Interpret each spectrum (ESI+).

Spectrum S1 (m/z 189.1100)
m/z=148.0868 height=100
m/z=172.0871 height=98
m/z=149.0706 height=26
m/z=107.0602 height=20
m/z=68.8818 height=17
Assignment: By mass alone: 107.0602 C6H7N2+. No confident formula. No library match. tR 8.1 min.

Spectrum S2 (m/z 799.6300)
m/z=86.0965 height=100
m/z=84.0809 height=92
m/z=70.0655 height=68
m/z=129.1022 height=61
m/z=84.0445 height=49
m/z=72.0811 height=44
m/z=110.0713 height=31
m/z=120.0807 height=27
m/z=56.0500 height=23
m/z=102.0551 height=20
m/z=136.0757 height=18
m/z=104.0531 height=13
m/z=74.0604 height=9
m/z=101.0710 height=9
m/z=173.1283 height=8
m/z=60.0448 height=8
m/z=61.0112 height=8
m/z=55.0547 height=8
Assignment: By mass alone: 86.0965 C5H12N+, 84.0809 C5H10N+, 70.0655 C4H8N+. Often a marker: 86.0965 (leucine or isoleucine immonium), 84.0809 (lysine or pipecolate immonium), 70.0655 (proline immonium); isomers are possible. No confident formula. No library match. tR 4.5 min.

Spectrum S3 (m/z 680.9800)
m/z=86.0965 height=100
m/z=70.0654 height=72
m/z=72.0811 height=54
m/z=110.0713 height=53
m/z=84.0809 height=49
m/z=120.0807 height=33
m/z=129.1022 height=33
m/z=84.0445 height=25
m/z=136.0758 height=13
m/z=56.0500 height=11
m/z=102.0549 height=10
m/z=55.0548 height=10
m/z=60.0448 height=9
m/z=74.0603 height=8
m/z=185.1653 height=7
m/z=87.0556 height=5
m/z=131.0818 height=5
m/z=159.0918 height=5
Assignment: By mass alone: 86.0965 C5H12N+, 72.0811 C4H10N+, 70.0654 C4H8N+. Often a marker: 86.0965 (leucine or isoleucine immonium), 70.0654 (proline immonium); isomers are possible. No confident formula. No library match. tR 4.4 min.

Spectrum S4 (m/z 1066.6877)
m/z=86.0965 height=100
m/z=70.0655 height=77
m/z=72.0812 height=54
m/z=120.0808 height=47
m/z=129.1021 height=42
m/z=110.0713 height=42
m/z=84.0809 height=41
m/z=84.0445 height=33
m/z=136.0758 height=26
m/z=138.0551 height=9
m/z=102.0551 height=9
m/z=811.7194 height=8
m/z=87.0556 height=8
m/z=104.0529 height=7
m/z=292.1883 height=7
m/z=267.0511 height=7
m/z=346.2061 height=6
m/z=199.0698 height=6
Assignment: By mass alone: 86.0965 C5H12N+, 72.0812 C4H10N+, 70.0655 C4H8N+. Often a marker: 86.0965 (leucine or isoleucine immonium), 70.0655 (proline immonium); isomers are possible. No confident formula. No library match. tR 5.2 min.

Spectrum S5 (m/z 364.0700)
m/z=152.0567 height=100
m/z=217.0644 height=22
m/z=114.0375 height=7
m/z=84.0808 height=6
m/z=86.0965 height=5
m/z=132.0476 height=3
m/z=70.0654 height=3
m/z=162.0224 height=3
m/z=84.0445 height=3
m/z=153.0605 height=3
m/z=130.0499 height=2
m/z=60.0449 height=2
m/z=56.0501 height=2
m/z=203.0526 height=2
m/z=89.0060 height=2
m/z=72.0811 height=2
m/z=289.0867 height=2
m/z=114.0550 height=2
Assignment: By mass alone: 86.0965 C5H12N+, 84.0808 C5H10N+. No confident formula. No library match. tR 0.4 min.

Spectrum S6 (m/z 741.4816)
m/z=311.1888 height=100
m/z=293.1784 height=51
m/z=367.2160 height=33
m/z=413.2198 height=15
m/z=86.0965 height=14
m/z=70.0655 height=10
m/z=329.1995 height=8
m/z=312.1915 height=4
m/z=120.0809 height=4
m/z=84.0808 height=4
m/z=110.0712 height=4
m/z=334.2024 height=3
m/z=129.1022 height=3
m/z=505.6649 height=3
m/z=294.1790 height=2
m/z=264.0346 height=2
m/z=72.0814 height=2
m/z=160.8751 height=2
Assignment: By mass alone: 86.0965 C5H12N+, 70.0655 C4H8N+. No confident formula. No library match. tR 7.2 min.

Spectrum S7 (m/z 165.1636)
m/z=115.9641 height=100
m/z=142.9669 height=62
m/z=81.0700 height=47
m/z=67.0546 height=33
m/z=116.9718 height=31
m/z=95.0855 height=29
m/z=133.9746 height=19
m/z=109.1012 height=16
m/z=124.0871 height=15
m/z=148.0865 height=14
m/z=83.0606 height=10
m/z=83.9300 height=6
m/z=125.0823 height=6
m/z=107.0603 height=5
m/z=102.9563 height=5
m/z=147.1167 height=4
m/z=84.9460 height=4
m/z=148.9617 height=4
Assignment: Precursor loses C4H8 to 109.1012. Ion formula C12H21+; adduct and structure open. Some main peaks are unassigned, so the spectrum may be mixed. tR 7.4 min.

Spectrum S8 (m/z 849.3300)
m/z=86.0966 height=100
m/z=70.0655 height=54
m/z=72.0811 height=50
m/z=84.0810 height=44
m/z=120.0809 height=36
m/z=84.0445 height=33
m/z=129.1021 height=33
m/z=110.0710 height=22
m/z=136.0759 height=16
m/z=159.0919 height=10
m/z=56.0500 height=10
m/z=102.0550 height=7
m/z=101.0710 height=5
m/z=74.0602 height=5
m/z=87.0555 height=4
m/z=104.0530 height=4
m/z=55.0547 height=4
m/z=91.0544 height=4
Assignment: By mass alone: 86.0966 C5H12N+, 72.0811 C4H10N+, 70.0655 C4H8N+. Often a marker: 86.0966 (leucine or isoleucine immonium), 70.0655 (proline immonium); isomers are possible. No confident formula. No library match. tR 4.7 min.

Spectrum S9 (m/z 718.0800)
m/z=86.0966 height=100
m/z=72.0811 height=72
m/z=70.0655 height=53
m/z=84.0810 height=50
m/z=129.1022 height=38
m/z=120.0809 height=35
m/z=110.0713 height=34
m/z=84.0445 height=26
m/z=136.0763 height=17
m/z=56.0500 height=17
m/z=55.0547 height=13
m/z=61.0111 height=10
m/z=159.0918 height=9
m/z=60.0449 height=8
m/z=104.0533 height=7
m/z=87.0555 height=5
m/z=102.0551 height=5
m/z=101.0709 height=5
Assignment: By mass alone: 86.0966 C5H12N+, 72.0811 C4H10N+, 70.0655 C4H8N+. Often a marker: 86.0966 (leucine or isoleucine immonium), 70.0655 (proline immonium); isomers are possible. No confident formula. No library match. tR 4.7 min.

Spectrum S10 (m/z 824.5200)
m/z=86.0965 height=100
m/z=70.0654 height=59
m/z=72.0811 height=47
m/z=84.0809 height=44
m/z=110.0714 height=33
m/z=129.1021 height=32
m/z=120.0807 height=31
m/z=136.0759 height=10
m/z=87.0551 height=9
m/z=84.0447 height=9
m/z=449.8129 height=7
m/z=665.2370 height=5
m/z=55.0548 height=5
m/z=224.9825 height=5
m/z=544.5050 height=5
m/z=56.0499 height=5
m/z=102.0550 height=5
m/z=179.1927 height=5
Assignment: By mass alone: 86.0965 C5H12N+, 72.0811 C4H10N+, 70.0654 C4H8N+. Often a marker: 86.0965 (leucine or isoleucine immonium), 70.0654 (proline immonium); isomers are possible. No confident formula. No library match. tR 5.7 min.

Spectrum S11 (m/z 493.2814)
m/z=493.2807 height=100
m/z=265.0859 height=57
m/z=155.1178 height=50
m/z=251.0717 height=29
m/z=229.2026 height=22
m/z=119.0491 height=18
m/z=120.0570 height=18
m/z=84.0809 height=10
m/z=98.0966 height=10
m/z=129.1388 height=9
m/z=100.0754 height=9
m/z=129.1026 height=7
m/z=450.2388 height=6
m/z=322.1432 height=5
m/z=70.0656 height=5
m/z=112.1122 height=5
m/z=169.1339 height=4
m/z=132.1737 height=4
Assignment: Tentatively O=C1C2c3cc(ccc3OC2c2ccc(O)cc2)C2CC(O)=NCCCN1CCCCNCCCN2 or a related isomer (C28H36N4O4, [M+H]+). tR 2.7 min.
Chance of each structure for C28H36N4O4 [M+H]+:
  O=C1C2c3cc(ccc3OC2c2ccc(O)cc2)C2CC(O)=NCCCN1CCCCNCCCN2 (0.35)
  O=C1CC2NCCCNCCCCN(CCCN1)C(=O)C=Cc1ccc(O)c(c1)Oc1ccc2cc1 (0.12)
  O=C1CC2NCCCNCCCCN(CCCN1)C(=O)C1c3c(cccc32)OC1c1ccc(O)cc1 (0.11)
  O=C1CC2NCCCCNCCCN(CCCN1)C(=O)C1c3cc2ccc3OC1c1ccc(O)cc1 (0.06)
  not listed (0.36)

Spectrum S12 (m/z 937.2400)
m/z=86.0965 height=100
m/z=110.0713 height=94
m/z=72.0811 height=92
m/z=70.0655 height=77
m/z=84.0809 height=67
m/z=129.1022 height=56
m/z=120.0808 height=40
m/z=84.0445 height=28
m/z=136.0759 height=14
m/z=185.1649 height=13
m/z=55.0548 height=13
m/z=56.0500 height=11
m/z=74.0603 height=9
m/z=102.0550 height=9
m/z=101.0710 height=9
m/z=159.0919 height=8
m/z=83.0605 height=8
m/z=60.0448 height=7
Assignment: By mass alone: 110.0713 C5H8N3+, 86.0965 C5H12N+, 72.0811 C4H10N+. Often a marker: 110.0713 (histidine immonium), 86.0965 (leucine or isoleucine immonium); isomers are possible. No confident formula. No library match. tR 4.4 min.

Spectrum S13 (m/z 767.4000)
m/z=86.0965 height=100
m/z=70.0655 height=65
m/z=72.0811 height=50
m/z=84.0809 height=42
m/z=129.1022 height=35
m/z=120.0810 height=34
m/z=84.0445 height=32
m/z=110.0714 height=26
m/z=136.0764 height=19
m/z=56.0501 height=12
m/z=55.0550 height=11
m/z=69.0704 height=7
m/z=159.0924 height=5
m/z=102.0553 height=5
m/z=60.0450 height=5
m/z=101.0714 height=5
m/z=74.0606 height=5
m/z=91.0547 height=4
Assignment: By mass alone: 86.0965 C5H12N+, 72.0811 C4H10N+, 70.0655 C4H8N+. Often a marker: 86.0965 (leucine or isoleucine immonium), 70.0655 (proline immonium); isomers are possible. No confident formula. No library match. tR 5.1 min.

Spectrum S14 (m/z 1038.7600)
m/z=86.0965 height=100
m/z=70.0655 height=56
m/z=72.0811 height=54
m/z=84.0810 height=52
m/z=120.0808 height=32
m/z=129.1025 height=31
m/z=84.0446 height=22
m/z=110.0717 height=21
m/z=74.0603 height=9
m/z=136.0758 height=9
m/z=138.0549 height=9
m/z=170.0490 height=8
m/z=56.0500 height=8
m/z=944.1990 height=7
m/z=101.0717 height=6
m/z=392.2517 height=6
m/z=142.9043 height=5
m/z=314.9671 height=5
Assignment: By mass alone: 86.0965 C5H12N+, 72.0811 C4H10N+, 70.0655 C4H8N+. Often a marker: 86.0965 (leucine or isoleucine immonium), 70.0655 (proline immonium); isomers are possible. No confident formula. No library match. tR 5.3 min.

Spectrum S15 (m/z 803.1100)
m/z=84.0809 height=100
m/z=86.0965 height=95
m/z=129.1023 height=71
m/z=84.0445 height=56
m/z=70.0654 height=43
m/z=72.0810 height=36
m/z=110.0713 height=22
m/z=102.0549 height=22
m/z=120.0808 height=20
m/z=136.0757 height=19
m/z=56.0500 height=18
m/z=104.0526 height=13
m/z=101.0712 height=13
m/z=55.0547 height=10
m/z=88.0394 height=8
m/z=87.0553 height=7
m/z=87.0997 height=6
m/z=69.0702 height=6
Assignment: By mass alone: 129.1023 C6H13N2O+, 86.0965 C5H12N+, 84.0809 C5H10N+. Often a marker: 86.0965 (leucine or isoleucine immonium), 84.0809 (lysine or pipecolate immonium); isomers are possible. No confident formula. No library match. tR 4.5 min.

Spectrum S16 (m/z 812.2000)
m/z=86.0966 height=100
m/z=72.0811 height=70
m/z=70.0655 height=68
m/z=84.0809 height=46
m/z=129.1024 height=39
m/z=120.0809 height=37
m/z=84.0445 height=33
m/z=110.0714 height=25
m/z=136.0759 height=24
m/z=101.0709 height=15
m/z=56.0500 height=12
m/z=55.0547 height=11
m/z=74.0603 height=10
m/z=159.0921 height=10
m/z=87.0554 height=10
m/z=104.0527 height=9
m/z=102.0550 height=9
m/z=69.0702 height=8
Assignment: By mass alone: 86.0966 C5H12N+, 72.0811 C4H10N+, 70.0655 C4H8N+. Often a marker: 86.0966 (leucine or isoleucine immonium), 70.0655 (proline immonium); isomers are possible. No confident formula. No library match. tR 4.7 min.

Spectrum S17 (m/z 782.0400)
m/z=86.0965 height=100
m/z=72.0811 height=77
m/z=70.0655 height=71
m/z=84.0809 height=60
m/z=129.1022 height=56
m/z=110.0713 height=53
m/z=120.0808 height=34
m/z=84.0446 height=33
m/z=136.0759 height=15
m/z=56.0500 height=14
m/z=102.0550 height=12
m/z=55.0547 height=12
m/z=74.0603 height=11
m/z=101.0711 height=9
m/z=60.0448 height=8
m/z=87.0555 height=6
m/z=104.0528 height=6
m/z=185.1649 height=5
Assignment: By mass alone: 86.0965 C5H12N+, 72.0811 C4H10N+, 70.0655 C4H8N+. Often a marker: 86.0965 (leucine or isoleucine immonium), 70.0655 (proline immonium); isomers are possible. No confident formula. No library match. tR 4.5 min.

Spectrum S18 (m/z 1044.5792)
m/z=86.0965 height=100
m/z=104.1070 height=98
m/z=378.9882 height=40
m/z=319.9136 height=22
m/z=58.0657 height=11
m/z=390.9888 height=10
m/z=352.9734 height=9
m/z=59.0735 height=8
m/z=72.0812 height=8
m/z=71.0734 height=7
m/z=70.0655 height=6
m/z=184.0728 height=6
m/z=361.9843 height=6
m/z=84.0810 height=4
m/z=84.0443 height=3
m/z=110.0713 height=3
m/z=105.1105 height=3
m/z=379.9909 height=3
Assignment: By mass alone: 104.1070 C5H14NO+, 86.0965 C5H12N+, 58.0657 C3H8N+. Often a marker: 104.1070 (choline); isomers are possible. No confident formula. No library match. tR 6.2 min.

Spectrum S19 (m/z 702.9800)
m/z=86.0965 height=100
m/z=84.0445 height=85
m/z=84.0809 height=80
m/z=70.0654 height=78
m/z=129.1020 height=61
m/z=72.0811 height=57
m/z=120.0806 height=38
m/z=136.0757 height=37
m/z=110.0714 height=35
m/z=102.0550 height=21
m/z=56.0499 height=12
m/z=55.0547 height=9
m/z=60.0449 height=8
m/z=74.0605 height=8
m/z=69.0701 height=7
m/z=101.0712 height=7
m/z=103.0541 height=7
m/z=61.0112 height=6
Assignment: By mass alone: 86.0965 C5H12N+, 84.0809 C5H10N+, 84.0445 C4H6NO+. Often a marker: 86.0965 (leucine or isoleucine immonium), 84.0809 (lysine or pipecolate immonium), 84.0445 (glutamate or glutamine fragment); isomers are possible. No confident formula. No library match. tR 4.5 min.

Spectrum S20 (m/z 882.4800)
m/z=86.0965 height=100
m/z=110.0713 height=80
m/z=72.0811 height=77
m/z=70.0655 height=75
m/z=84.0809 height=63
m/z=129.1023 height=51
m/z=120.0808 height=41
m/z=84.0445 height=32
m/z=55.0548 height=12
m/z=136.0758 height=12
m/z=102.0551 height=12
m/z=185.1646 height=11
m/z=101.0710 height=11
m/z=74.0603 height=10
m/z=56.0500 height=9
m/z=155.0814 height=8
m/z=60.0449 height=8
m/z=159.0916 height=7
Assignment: By mass alone: 110.0713 C5H8N3+, 86.0965 C5H12N+, 72.0811 C4H10N+. Often a marker: 110.0713 (histidine immonium), 86.0965 (leucine or isoleucine immonium); isomers are possible. No confident formula. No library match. tR 4.4 min.

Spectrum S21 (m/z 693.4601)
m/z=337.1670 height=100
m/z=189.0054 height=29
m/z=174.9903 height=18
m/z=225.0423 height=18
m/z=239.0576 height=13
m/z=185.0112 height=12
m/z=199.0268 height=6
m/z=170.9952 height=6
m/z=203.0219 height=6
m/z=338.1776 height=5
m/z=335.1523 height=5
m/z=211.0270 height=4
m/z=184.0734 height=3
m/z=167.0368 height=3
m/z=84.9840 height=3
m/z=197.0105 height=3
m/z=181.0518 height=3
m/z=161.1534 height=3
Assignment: Formula candidates: C38H66N2O7P+, score 0.16. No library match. tR 7.9 min.

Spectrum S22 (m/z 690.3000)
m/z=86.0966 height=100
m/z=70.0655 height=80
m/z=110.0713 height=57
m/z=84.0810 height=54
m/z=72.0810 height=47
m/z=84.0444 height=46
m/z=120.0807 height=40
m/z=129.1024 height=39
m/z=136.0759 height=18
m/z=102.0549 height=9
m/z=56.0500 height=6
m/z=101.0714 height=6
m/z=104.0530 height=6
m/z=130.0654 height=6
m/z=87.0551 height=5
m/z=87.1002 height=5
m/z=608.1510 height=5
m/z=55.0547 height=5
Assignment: By mass alone: 110.0713 C5H8N3+, 86.0966 C5H12N+, 70.0655 C4H8N+. Often a marker: 110.0713 (histidine immonium), 86.0966 (leucine or isoleucine immonium), 70.0655 (proline immonium); isomers are possible. Formula candidates: C38H48N3O5S2+, score 0.10. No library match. tR 4.6 min.

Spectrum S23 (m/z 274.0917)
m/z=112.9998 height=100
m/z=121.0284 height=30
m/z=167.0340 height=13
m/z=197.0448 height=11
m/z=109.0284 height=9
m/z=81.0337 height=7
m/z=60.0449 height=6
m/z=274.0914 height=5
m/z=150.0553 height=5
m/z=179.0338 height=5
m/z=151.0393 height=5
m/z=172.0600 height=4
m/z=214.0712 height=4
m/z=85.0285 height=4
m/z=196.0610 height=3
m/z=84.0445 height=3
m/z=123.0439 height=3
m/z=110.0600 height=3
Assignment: Ion formula C11H16NO7+; adduct and structure open. Some main peaks are unassigned, so the spectrum may be mixed. tR 0.3 min.

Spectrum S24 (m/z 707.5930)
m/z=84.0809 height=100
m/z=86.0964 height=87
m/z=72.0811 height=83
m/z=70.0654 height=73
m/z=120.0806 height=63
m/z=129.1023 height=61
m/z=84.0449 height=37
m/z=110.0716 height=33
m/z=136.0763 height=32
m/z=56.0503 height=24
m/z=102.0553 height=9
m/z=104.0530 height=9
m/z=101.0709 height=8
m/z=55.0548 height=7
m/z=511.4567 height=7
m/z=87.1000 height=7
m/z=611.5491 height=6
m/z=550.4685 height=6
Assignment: By mass alone: 86.0964 C5H12N+, 84.0809 C5H10N+, 72.0811 C4H10N+. Often a marker: 86.0964 (leucine or isoleucine immonium), 84.0809 (lysine or pipecolate immonium); isomers are possible. No confident formula. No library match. tR 4.3 min.

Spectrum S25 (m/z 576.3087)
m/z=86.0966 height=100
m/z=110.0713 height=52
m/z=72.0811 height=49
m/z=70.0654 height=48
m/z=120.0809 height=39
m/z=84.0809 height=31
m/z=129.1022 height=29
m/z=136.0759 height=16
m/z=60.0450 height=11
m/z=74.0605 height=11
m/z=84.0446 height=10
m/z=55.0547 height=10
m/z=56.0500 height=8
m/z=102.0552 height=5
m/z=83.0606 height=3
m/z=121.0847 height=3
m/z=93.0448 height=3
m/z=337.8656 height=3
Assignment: By mass alone: 110.0713 C5H8N3+, 86.0966 C5H12N+, 72.0811 C4H10N+. Often a marker: 110.0713 (histidine immonium), 86.0966 (leucine or isoleucine immonium); isomers are possible. No confident formula. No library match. tR 4.4 min.

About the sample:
Source: Mus musculus
Mass spectrometer: Q Exactive
Preparation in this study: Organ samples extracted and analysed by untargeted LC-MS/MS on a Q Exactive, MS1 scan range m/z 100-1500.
Material: trachea
Sex: female
Project: ABX 3D Mouse Plates 22-28
Keywords: 3DMouse
MassIVE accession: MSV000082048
